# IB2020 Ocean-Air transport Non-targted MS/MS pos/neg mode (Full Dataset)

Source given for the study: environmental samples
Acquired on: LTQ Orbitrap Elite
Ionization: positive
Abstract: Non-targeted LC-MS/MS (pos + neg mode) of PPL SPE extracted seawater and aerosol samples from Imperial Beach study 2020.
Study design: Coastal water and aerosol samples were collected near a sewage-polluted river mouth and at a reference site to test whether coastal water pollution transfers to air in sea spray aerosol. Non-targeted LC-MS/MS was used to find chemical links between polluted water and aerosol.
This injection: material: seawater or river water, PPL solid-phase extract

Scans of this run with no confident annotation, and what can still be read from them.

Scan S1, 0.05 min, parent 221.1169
63.9359 (1)
109.0640 (2) "C7H9O+"
121.0646 (2) "C8H9O+"
137.0596 (2) "C8H9O2+ loss of C5H8O"
161.0602 (2)
161.0966 (3)
165.0538 (41) "C9H9O3+ loss of C4H8"
175.0753 (1)
175.1121 (3)
175.1481 (3)
179.1056 (33) "C11H15O2+ loss of C2H2O"
193.0859 (2)
193.1210 (5) "C12H17O2+ loss of CO"
193.1584 (2)
203.0701 (2)
203.1063 (6) "C13H15O2+ loss of H2O"
221.1157 (100) "C13H17O3+ precursor"
Interpretation: Likely formula C13H16O3 ([M+H]+, ion C13H17O3+).

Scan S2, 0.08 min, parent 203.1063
50.0798 (1)
51.9911 (1)
57.0239 (1)
59.9812 (1)
72.8935 (1)
77.8877 (1)
83.1043 (1)
89.9990 (1)
119.0844 (2) "C9H11+ loss of C4H4O2"
126.0117 (1)
143.0841 (1) "C11H11+ loss of C2H4O2"
146.1167 (1)
147.0796 (1) "C10H11O+ loss of C3H4O"
149.9841 (1)
157.0630 (2) "C11H9O+ loss of C2H6O"
157.0995 (4) "C12H13+ loss of CH2O2"
161.0951 (30) "C11H13O+ loss of C2H2O"
175.0734 (4) "C11H11O2+ loss of C2H4"
175.1105 (8) "C12H15O+ loss of CO"
177.9965 (2)
187.8127 (1)
203.1052 (100) "C13H15O2+ precursor"
Interpretation: Best ion formula, uncertain: C13H15O2+. This ion alone may not settle the call.

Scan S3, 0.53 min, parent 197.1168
56.8960 (5)
76.0077 (5)
91.0305 (6)
107.0843 (6) "C8H11+ loss of C3H6O3"
123.0796 (8) "C8H11O+ loss of C3H6O2"
133.1003 (11) "C10H13+ loss of CH2O2 + H2O"
135.1159 (16) "C10H15+ loss of CH2O3"
137.0592 (12) "C8H9O2+ loss of C3H8O"
137.0951 (11) "C9H13O+ loss of C2H4O2"
140.0712 (5)
148.1867 (5)
151.0747 (10) "C9H11O2+ loss of C2H6O"
159.9524 (5)
169.0852 (6) "C9H13O3+ loss of C2H4"
179.0686 (7)
179.1053 (58) "C11H15O2+ loss of H2O"
179.8982 (6)
187.0538 (6)
197.1161 (100) "C11H17O3+ precursor"
Interpretation: [M+H]+ of C11H16O3; probably Loliolide, CC1(C)CC(O)CC2(C)OC(=O)C=C12 or a near isomer.
Structure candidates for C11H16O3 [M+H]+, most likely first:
Loliolide, CC1(C)CC(O)CC2(C)OC(=O)C=C12 (43%)
none of these (57%)

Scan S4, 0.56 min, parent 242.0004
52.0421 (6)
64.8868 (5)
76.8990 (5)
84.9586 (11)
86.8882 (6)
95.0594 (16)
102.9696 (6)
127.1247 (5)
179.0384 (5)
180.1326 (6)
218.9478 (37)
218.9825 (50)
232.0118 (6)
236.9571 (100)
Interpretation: Likely inorganic or metal-containing ion.

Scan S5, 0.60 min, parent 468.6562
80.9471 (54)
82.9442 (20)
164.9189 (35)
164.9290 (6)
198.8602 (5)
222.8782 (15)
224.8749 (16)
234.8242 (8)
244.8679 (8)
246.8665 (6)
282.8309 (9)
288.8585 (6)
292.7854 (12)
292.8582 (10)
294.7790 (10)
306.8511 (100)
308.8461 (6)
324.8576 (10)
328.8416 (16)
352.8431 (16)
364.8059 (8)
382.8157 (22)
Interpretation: Likely inorganic or metal-containing ion.

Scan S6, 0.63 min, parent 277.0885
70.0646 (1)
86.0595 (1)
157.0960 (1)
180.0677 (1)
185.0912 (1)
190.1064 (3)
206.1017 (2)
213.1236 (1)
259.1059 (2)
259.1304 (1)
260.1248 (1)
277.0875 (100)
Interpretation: Low-mass fragments fit 157.0960 C7H13N2O2+, 86.0595 C4H8NO+, 70.0646 C4H8N+. Commonly read as 70.0646 (proline immonium), though other structures fit. Formula: undetermined. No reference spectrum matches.

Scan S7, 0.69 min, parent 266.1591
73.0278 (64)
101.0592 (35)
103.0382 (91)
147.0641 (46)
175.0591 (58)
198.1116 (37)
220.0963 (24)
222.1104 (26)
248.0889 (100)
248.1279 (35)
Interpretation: Low-mass fragments fit 147.0641 C6H11O4+, 103.0382 C4H7O3+, 101.0592 C5H9O2+, 73.0278 C3H5O2+. Formula: undetermined. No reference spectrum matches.

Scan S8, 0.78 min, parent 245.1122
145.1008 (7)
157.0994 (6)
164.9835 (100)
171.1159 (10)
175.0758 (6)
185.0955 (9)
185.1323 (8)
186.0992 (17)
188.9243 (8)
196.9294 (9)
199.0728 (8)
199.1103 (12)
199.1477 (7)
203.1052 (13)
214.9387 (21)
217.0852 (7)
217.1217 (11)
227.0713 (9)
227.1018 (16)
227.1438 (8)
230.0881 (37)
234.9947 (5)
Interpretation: Neutral losses: H2O to 227.1018. Formula: undetermined. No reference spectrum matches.

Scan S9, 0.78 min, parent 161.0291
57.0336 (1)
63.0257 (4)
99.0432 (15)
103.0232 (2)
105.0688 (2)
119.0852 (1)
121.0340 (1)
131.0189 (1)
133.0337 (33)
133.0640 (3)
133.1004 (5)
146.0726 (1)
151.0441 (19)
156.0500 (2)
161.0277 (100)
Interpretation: Likely magnesium adduct ion: MgC4H9O5+. A better scan would help confirm this.

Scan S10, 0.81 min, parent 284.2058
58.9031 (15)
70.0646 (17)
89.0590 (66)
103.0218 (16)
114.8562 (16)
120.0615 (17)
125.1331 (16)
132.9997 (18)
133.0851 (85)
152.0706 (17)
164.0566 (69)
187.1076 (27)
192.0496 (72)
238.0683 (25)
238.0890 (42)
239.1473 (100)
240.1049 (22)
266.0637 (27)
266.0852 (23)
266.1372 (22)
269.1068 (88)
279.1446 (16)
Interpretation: Composition C12H30NO6+; not identified further. A better scan would help confirm this.

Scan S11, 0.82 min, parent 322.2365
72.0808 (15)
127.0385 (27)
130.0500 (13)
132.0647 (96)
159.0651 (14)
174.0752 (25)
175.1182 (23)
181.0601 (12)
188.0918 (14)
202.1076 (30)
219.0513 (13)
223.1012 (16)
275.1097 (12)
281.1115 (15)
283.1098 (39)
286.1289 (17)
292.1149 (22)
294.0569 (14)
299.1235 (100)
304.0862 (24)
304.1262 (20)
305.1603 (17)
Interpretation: Composition C19H32NO3+; not identified further. A better scan would help confirm this.

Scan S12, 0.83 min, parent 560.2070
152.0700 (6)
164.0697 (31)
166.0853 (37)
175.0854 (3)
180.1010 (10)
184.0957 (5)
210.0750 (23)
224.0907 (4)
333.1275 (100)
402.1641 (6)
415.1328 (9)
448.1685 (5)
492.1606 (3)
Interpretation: Low-mass fragments fit 166.0853 C9H12NO2+, 152.0700 C8H10NO2+. Candidate ion formulas, none certain: C23H34N3O13+ (94% of fragment height). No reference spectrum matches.

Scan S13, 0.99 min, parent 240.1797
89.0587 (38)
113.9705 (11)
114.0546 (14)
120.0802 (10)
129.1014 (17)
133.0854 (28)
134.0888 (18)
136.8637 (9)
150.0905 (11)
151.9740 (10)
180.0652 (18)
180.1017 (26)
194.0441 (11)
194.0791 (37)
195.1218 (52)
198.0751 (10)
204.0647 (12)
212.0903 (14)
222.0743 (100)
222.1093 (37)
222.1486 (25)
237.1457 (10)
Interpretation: Composition C10H26NO5+; not identified further. A better scan would help confirm this.

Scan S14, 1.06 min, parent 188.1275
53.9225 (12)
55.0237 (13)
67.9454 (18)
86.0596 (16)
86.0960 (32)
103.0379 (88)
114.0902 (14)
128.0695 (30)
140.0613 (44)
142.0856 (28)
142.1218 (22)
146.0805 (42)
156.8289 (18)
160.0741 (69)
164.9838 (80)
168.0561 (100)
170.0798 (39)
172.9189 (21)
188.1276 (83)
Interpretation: Best ion formula, uncertain: C9H18NO3+.

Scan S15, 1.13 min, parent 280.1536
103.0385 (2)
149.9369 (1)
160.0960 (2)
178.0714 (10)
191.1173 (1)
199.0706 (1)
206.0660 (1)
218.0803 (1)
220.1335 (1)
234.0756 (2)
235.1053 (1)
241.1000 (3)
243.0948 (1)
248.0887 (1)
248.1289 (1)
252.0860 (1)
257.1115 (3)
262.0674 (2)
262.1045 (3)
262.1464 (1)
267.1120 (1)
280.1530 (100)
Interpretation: Best ion formula, uncertain: C15H22NO4+. A better scan would help confirm this.

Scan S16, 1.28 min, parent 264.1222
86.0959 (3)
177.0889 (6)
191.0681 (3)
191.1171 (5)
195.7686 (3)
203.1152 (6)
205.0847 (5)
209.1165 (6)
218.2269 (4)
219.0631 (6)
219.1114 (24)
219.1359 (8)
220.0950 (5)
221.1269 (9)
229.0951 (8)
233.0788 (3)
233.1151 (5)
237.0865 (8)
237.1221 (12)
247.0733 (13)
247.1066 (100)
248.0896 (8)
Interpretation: Likely calcium adduct ion: CaC8H22N3O4+.

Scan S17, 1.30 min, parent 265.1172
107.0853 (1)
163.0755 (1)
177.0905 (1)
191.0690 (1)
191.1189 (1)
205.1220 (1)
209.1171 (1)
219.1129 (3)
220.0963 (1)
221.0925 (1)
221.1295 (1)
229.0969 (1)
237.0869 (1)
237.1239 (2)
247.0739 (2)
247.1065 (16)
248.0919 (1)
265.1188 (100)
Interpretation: Neutral losses: H2O to 247.1065. Candidate ion formulas, none certain: C13H17N2O4+ (31% of fragment height). Top candidate: [M+H]+ of C13H16N2O4. Assuming C13H17N2O4+: fragments: 247.1065 C13H15N2O3+, 220.0963 C12H14NO3+, 191.0690 C11H11O3+, 177.0905 C11H13O2+. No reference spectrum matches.

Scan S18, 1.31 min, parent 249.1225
147.0791 (1) "C10H11O+"
158.0951 (2) "C11H12N+ loss of C2H5NO3"
161.0953 (1) "C11H13O+ loss of C2H4N2O2"
172.0977 (1)
175.0733 (1)
175.1097 (1) "C12H15O+ loss of CH2N2O2"
187.1219 (22) "C12H15N2+ loss of CH2O3"
189.0527 (1) "C11H9O3+ loss of C2H8N2"
189.0893 (1) "C12H13O2+ loss of CH4N2O"
189.1254 (1)
202.0847 (4) "C12H12NO2+ loss of CH5NO"
203.0678 (1)
203.1165 (1) "C12H15N2O+ loss of CH2O2"
204.0999 (1)
213.1002 (1) "C13H13N2O+ loss of 2 H2O"
221.0923 (1)
221.1155 (1)
231.0749 (1)
231.1124 (11) "C13H15N2O2+ loss of H2O"
231.1356 (2)
232.0965 (1)
249.1225 (100) "C13H17N2O3+ precursor"
Interpretation: Likely formula C13H16N2O3 ([M+H]+, ion C13H17N2O3+).

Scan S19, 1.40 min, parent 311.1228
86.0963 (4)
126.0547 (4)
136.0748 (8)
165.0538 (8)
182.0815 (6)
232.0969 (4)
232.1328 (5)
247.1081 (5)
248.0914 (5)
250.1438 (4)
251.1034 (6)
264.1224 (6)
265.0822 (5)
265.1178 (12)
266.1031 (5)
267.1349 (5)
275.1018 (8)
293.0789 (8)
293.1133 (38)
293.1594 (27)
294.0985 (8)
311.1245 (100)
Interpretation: Neutral losses: 2 H2O to 275.1018, CH2O2 to 265.1178. Low-mass fragments fit 136.0748 C8H10NO+, 126.0547 C6H8NO2+, 86.0963 C5H12N+. Commonly read as 136.0748 (tyrosine immonium), though other structures fit. Formula: undetermined. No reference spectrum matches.

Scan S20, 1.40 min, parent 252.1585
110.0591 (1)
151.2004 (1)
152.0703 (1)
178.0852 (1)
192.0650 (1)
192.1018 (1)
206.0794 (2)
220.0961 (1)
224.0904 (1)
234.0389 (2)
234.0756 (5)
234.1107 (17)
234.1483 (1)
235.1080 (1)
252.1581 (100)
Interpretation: Composition C14H22NO3+; not identified further. This ion alone may not settle the call.

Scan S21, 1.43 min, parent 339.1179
90.0302 (3)
107.0844 (3) "C8H11+"
143.8307 (3)
149.0587 (3) "C9H9O2+"
154.0493 (3) "C7H8NO3+"
154.8474 (3)
168.0642 (3) "C8H10NO3+"
183.9288 (3)
248.0884 (3)
275.1007 (7) "C14H15N2O4+ loss of CH2O2 + H2O"
276.0854 (7) "C14H14NO5+ loss of CH5NO2"
277.1163 (6) "C14H17N2O4+ loss of CH2O3"
278.1002 (5) "C14H16NO5+ loss of CH3NO2"
279.0963 (6) "C13H15N2O5+ loss of C2H4O2"
293.1112 (21) "C14H17N2O5+ loss of CH2O2"
294.0945 (5) "C14H16NO6+ loss of CH3NO"
303.0954 (13) "C15H15N2O5+ loss of 2 H2O"
318.8098 (3)
321.1058 (47) "C15H17N2O6+ loss of H2O"
321.1423 (27)
322.0894 (8) "C15H16NO7+ loss of NH3"
339.1162 (100) "C15H19N2O7+ precursor"
Interpretation: Likely formula C15H18N2O7 ([M+H]+, ion C15H19N2O7+). Likely class: Carboxylic acids and derivatives.

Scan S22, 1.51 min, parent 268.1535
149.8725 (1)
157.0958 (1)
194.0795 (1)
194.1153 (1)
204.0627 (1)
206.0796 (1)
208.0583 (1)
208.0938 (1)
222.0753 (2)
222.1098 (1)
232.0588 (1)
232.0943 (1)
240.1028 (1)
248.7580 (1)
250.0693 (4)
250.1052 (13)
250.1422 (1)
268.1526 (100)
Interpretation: Best ion formula, uncertain: C14H22NO4+. This ion alone may not settle the call.
